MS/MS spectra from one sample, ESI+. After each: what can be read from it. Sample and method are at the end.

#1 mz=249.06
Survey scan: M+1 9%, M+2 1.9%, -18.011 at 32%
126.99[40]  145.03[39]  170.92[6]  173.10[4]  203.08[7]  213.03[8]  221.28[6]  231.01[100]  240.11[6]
Ion formula probably C9H13O8+. This spectrum alone may not be enough to confirm it. Retention 1365 s. Energy setting: 35.

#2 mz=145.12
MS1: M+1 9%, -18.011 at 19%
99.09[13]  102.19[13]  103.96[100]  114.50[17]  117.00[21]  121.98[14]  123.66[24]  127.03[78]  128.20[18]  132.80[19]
Ion formula probably C8H17O2+. This spectrum alone may not be enough to confirm it. Retention 1384 s. Energy setting: 35.

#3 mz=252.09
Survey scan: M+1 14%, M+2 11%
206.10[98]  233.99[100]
Ion formula probably C12H14NO5+. This spectrum alone may not be enough to confirm it. Retention 1387 s. Energy setting: 35.

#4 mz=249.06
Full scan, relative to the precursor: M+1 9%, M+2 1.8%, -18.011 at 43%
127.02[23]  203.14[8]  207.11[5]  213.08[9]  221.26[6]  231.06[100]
Ion formula probably C9H13O8+. This spectrum alone may not be enough to confirm it. Retention 1445 s. Energy setting: 35.

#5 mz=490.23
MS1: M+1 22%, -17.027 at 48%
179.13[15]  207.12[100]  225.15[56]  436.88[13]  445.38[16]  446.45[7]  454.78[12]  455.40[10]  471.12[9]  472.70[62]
Ion formula probably C22H36NO11+. This spectrum alone may not be enough to confirm it. Retention 1456 s. Energy setting: 35.

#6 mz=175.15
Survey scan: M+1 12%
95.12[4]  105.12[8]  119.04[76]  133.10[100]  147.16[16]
Ion formula probably C13H19+. This spectrum alone may not be enough to confirm it. Retention 1471 s. Energy setting: 35.

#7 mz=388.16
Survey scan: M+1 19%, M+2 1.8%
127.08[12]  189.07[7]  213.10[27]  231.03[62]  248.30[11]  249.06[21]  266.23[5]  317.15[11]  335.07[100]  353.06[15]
Ion formula probably C17H26NO9+. This spectrum alone may not be enough to confirm it. Retention 1472 s. Energy setting: 35.

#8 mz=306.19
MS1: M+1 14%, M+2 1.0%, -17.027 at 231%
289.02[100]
Ion formula probably C14H28NO6+. This spectrum alone may not be enough to confirm it. Retention 1480 s. Energy setting: 35.

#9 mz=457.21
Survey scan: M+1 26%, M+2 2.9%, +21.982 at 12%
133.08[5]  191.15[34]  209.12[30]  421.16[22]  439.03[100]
Ion formula probably C22H33O10+. This spectrum alone may not be enough to confirm it. Retention 1517 s. Energy setting: 35.

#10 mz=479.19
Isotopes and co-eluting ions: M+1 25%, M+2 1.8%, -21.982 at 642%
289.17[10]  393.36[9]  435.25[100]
Ion formula probably C22H32NaO10+. This spectrum alone may not be enough to confirm it. Retention 1539 s. Energy setting: 35.

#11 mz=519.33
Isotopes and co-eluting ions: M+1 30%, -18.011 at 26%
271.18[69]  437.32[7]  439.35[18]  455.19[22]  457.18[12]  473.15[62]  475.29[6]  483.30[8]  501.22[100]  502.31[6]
Ion formula probably C30H47O7+. This spectrum alone may not be enough to confirm it. Retention 1592 s. Energy setting: 35.

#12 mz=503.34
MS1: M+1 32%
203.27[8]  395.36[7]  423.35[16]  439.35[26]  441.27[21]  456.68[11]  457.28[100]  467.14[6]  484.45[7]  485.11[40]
Ion formula probably C30H47O6+. This spectrum alone may not be enough to confirm it. Retention 1691 s. Energy setting: 35.

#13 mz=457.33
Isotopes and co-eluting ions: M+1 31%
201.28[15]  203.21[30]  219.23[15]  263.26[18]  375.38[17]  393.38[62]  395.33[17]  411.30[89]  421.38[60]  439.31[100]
Ion formula probably C29H45O4+. This spectrum alone may not be enough to confirm it. Retention 1691 s. Energy setting: 35.

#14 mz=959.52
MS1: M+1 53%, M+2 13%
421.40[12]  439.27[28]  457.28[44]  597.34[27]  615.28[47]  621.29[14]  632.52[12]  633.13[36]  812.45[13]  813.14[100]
Ion formula probably C48H79O19+. This spectrum alone may not be enough to confirm it. Retention 1712 s. Energy setting: 35.

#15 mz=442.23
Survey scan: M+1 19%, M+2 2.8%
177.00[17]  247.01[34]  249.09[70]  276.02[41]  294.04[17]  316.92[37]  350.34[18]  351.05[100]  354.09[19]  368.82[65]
Ion formula probably C19H32N5O7+. This spectrum alone may not be enough to confirm it. Retention 1732 s. Energy setting: 35.

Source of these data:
Listed for the study as a whole: Medicago truncatula, blank sample
Acquired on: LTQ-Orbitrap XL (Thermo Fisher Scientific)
This injection: organism: Medicago truncatula; treatment: 15N-labeled; tissue: shoot; cultivar: Jemalong A17
Dataset: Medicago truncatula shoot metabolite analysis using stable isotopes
